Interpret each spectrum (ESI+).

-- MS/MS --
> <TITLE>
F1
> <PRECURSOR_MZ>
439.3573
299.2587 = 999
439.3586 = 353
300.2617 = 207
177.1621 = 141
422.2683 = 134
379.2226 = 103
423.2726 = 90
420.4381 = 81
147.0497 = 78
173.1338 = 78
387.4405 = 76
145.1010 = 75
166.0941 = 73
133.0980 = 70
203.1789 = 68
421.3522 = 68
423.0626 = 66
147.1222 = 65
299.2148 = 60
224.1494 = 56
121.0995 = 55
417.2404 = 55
Tentative composition C30H47O2+. A better scan would help confirm this. Much of the strong signal is not assigned to this ion. Retention time: 5.7 min.

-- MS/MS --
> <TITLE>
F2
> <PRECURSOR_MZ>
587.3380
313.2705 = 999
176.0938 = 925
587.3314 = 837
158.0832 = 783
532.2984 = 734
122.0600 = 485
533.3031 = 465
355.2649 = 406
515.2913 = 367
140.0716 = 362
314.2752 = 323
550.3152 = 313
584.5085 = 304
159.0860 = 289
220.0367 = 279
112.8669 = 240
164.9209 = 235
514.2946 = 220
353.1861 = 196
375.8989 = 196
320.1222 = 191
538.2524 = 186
Mass differences fit 3 H2O to 533.3031. Low-mass fragments fit 122.0600 C7H8NO+. Retention time: 5.8 min.

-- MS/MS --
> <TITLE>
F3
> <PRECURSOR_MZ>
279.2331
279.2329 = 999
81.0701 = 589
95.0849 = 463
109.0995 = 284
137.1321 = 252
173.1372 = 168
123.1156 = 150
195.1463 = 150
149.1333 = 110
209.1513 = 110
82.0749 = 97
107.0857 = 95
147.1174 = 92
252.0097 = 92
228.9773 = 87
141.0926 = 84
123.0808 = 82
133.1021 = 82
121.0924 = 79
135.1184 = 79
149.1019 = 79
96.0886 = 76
The ion is C18H31O2+. Retention time: 5.8 min.

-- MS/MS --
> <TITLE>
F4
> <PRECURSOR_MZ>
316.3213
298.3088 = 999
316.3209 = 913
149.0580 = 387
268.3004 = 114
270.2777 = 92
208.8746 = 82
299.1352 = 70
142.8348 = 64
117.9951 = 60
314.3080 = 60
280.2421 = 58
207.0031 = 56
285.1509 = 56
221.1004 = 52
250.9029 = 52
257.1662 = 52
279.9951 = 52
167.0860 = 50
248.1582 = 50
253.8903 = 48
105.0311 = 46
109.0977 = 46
C19H42NO2+; most likely C19H41NO2 as [M+H]+. No structure assigned. Retention time: 5.8 min.
Peaks: 316.3209 C19H42NO2+ (precursor) | 298.3088 C19H40NO+ (H2O lost) | 270.2777 C17H36NO+ (C2H6O lost) | 268.3004 C18H38N+ (CH4O2 lost)

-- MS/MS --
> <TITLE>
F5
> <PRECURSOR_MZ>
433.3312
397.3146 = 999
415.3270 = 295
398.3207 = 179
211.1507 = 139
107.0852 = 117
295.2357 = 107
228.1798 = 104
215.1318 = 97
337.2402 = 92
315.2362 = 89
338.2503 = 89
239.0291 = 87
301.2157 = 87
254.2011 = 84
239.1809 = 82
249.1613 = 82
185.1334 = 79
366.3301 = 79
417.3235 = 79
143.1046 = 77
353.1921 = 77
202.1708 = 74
Tentative composition C27H45O4+. Retention time: 5.8 min.

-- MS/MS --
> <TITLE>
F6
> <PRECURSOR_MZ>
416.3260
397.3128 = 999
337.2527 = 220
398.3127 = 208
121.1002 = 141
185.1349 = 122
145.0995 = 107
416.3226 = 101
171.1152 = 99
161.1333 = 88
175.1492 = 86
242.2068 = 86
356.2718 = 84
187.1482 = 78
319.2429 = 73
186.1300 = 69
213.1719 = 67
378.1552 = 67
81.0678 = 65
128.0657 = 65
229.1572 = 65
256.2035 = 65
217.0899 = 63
Tentative composition C27H43O3+. The selected precursor is its M+1 isotope peak. Retention time: 5.8 min.

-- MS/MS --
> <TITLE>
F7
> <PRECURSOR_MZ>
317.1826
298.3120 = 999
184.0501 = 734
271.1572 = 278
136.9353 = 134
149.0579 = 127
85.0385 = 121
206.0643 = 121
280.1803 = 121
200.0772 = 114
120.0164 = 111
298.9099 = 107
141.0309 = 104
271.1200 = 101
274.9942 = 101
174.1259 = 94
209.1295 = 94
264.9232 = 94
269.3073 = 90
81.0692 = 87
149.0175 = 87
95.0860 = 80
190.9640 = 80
Low-mass fragments fit 95.0860 C7H11+, 81.0692 C6H9+. Retention time: 5.8 min.

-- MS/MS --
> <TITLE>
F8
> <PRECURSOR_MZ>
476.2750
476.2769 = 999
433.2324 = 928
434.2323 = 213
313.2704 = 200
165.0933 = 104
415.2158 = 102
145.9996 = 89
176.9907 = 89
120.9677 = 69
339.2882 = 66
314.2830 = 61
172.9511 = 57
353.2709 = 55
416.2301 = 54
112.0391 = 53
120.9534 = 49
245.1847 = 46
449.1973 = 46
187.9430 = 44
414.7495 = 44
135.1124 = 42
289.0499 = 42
Likely the lipid LPE 16:0 (C21H44NO7P, [M+Na]+). Retention time: 5.9 min.
Peaks: 476.2769 C21H44NNaO7P+ (precursor) | 433.2324 C19H39NaO7P+ (C2H5N lost) | 145.9996 C4H5NO3P+ | 120.9677 C2H2O4P+ | 112.0391 C5H6NO2+

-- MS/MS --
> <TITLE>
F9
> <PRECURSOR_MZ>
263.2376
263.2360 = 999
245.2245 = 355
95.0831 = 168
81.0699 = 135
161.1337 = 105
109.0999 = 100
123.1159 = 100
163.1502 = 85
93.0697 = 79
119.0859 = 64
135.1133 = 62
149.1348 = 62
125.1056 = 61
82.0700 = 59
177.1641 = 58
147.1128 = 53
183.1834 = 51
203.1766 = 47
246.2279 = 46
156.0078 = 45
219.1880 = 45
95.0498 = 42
The ion is C18H31O+. Retention time: 5.9 min.

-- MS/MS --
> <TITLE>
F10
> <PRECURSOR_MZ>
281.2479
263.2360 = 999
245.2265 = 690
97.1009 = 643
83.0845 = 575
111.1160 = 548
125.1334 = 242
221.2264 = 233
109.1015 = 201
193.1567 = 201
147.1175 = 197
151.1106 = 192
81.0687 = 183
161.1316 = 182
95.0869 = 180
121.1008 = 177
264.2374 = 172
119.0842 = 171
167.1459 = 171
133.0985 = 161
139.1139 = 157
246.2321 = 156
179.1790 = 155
The ion is C18H33O2+. A better scan would help confirm this. Retention time: 5.9 min.
Peaks: 263.2360 C18H31O+ (H2O lost) | 245.2265 C18H29+ (2 H2O lost) | 221.2264 C16H29+ (C2H4O2 lost) | 179.1790 C13H23+ | 151.1106 C10H15O+ | 147.1175 C11H15+ | 121.1008 C9H13+ | 111.1160 C8H15+ | 109.1015 C8H13+ | 97.1009 C7H13+ | 83.0845 C6H11+

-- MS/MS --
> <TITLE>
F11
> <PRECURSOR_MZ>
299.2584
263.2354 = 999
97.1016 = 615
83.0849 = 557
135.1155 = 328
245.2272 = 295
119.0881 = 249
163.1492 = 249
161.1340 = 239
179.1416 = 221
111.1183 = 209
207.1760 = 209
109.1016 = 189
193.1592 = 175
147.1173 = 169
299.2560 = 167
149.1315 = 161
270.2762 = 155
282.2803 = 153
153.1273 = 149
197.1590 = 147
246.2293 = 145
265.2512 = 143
The ion is C18H35O3+. A better scan would help confirm this. Retention time: 5.9 min.

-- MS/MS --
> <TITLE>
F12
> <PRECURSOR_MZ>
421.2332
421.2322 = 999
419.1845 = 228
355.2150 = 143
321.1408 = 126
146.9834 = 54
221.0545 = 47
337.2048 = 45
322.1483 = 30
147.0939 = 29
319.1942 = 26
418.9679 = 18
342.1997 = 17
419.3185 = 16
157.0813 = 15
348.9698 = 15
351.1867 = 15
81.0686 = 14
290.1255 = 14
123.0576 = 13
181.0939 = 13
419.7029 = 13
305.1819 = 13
Tentative composition C18H39NaO7P+. Retention time: 5.9 min.

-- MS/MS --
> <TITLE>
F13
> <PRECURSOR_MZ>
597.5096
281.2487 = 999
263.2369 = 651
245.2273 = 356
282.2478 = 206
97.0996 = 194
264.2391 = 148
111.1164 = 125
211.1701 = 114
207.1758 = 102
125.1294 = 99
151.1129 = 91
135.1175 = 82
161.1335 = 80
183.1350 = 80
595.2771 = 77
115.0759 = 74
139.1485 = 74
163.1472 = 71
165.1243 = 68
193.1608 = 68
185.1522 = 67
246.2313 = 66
The ion is C36H69O6+. A better scan would help confirm this. Retention time: 6.0 min.

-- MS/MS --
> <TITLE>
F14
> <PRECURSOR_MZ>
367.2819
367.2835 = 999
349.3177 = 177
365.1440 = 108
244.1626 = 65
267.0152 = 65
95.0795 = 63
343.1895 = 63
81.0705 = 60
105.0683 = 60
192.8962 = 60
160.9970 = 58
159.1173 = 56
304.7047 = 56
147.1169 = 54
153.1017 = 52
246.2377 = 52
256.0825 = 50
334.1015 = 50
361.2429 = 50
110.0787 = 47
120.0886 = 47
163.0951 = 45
The ion is C20H40NaO4+. Another ion of the same compound would help confirm this. Retention time: 6.0 min.

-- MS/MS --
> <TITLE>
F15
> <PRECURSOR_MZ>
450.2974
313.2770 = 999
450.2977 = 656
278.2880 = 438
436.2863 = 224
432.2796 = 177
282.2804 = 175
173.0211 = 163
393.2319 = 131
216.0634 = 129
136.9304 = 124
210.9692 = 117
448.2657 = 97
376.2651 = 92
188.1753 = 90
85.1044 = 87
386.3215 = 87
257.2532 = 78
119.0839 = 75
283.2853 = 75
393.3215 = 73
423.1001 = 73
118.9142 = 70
Tentative composition C22H45NO6P+. A better scan would help confirm this. Retention time: 6.0 min.

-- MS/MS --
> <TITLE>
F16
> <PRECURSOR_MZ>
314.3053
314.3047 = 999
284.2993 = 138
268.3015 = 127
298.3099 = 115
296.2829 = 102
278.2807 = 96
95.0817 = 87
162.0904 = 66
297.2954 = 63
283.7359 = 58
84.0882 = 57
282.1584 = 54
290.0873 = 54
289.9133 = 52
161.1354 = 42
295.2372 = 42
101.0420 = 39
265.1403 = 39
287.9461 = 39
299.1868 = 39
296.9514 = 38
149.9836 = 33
Tentative composition C19H40NO2+. Retention time: 6.0 min.

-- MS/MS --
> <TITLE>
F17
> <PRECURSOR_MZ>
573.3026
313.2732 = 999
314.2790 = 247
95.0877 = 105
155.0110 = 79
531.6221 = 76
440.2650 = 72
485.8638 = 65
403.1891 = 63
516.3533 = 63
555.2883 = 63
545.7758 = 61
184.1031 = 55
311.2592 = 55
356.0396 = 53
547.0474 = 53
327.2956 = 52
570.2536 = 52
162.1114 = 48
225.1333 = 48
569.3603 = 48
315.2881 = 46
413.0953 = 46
A weak lead: LPI 16:0, C25H49O12P, [M+H]+. Retention time: 6.0 min.
Peaks: 315.2881 C19H39O3+ | 313.2732 C19H37O3+ | 311.2592 C19H35O3+ | 225.1333 C9H21O6+ | 155.0110 C3H8O5P+

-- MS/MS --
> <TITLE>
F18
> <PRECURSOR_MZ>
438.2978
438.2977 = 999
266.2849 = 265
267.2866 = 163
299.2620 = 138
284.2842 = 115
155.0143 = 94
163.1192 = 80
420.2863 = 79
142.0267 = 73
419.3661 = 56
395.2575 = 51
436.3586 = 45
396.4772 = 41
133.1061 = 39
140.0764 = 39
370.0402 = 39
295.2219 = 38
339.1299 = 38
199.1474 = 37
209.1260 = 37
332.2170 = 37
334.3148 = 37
Tentative composition C21H45NO6P+. Retention time: 6.1 min.

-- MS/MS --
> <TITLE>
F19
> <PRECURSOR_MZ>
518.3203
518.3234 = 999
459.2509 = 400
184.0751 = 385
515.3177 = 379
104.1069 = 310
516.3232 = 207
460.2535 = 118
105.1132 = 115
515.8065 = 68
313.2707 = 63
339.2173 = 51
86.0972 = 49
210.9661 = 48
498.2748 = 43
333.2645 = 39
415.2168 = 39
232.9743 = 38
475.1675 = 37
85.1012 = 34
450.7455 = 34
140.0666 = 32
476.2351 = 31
Tentative composition C24H50NNaO7P+. Retention time: 6.1 min.

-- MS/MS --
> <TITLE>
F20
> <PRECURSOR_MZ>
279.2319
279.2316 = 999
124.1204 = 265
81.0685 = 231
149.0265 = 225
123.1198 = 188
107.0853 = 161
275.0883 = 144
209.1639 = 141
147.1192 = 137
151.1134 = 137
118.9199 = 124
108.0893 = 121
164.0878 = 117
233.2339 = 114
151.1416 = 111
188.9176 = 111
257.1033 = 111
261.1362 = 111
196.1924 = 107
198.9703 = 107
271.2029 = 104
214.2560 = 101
Tentative composition C18H31O2+. Much of the strong signal is not assigned to this ion. Retention time: 6.2 min.

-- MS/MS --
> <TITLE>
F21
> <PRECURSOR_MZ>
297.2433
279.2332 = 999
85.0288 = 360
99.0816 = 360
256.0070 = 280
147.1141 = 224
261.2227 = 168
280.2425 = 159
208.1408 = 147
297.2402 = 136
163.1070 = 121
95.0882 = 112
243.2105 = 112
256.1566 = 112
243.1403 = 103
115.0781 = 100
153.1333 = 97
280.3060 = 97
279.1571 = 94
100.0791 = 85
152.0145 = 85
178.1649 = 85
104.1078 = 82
C18H33O3+; most likely C18H32O3 as [M+H]+. No structure assigned. Retention time: 6.2 min.

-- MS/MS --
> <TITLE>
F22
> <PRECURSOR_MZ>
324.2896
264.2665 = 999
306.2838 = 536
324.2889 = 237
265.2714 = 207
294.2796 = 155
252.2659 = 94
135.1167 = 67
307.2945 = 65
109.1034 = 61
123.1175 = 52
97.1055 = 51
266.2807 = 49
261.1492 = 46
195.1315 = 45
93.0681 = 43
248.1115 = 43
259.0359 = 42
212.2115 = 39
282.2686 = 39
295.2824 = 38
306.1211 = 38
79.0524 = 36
The ion is C20H38NO2+. A better scan would help confirm this. Retention time: 6.2 min.

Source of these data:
Sample origin: Homo sapiens
MS platform: impact
This injection: time: day 0; clinical group: healthy; extract: ethanol-water (9:1); method: C18 reverse phase, ESI positive, Maxis Impact HD; material: feces
Title: Malawi Legume Study
Accession: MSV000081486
